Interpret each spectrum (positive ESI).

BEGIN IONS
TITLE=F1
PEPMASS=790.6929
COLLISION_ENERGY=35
87.0439 8 C4H7O2+
89.0596 44
95.0854 19 C7H11+
109.1014 12 C8H13+
111.1166 8 C8H15+
121.1011 12 C9H13+
133.0858 46
135.1168 10 C10H15+
149.1326 13 C11H17+
177.1124 19
227.2008 12 C14H27O2+
344.6807 8
491.4102 71 C31H55O4+
493.4262 96 C31H57O4+
519.4414 100 C33H59O4+
545.4582 26 C35H61O4+
547.4731 45 C35H63O4+
573.4882 46 C37H65O4+
575.5029 17 C37H67O4+
591.3611 16
601.5198 24 C39H69O4+ (loss of C10H23NO2)
773.5665 18
END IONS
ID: Ion formula probably C49H92NO6+. The spectrum may be mixed. Retention time: 11.0 min.

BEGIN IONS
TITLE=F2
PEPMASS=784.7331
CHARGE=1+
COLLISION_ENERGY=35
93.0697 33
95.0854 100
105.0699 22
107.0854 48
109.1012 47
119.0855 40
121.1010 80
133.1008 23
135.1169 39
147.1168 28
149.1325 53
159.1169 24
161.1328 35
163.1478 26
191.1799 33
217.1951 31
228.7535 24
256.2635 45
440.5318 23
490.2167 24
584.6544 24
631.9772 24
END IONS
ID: Low-mass fragments fit 163.1478 C12H19+, 161.1328 C12H17+, 159.1169 C12H15+, 149.1325 C11H17+, 147.1168 C11H15+, 135.1169 C10H15+, 121.1010 C9H13+, 119.0855 C9H11+, 109.1012 C8H13+, 107.0854 C8H11+, 105.0699 C8H9+, 95.0854 C7H11+, 93.0697 C7H9+. Retention time: 11.2 min.

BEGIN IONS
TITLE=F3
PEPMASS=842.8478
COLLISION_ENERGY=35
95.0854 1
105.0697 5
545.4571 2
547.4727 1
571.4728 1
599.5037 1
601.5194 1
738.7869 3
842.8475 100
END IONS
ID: Low-mass fragments fit 105.0697 C8H9+, 95.0854 C7H11+. Retention time: 11.2 min.

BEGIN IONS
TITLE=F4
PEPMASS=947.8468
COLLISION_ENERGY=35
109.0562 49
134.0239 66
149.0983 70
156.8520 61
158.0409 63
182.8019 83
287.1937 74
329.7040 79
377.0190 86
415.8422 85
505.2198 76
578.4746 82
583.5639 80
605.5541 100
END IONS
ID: Ion formula probably C59H112NO7+. The selected precursor is its M+1 isotope peak. Retention time: 11.1 min.

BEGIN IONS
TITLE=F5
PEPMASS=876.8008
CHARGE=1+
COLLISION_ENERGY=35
122.0202 27
133.0858 100
177.1119 48
236.8539 38
297.7752 38
418.0618 39
432.8450 36
484.1100 38
577.5183 61 C37H69O4+
END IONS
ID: Ion formula probably C55H106NO6+. Retention time: 11.1 min.

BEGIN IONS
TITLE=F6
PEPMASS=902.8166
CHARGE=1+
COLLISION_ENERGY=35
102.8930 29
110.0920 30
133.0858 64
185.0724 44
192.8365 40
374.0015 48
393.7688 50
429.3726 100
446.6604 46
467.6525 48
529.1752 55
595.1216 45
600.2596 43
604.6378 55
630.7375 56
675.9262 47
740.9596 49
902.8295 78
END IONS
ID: The ion is C57H108NO6+. Much of the strong signal is not assigned to this ion. Retention time: 11.1 min.

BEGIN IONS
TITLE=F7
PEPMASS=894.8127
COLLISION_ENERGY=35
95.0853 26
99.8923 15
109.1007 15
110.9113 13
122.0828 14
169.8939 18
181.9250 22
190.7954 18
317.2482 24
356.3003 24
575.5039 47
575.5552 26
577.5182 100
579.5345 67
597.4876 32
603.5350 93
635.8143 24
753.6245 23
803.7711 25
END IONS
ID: Ion formula probably C55H108NO7+. Much of the strong signal is not assigned to this ion. Retention time: 11.2 min.

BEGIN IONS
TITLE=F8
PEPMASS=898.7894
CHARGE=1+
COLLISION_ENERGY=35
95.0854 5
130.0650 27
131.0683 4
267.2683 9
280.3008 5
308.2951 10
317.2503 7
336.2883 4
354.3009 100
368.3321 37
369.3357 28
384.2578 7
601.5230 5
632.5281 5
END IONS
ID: Low-mass fragments fit 130.0650 C9H8N+, 95.0854 C7H11+. Retention time: 11.1 min.

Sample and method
Sample origin: Homo sapiens
Mass spectrometer: Obitrap ID-X Tribrid
Study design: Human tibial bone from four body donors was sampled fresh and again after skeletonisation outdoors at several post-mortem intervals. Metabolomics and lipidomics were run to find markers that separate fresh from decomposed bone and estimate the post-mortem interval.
Sample metadata: time: 834 days post-mortem; method: reversed-phase C18, positive ESI, lipidomics; decomposition stage: Skeletonised; material: tibial bone; clinical group: deceased body donor
Study: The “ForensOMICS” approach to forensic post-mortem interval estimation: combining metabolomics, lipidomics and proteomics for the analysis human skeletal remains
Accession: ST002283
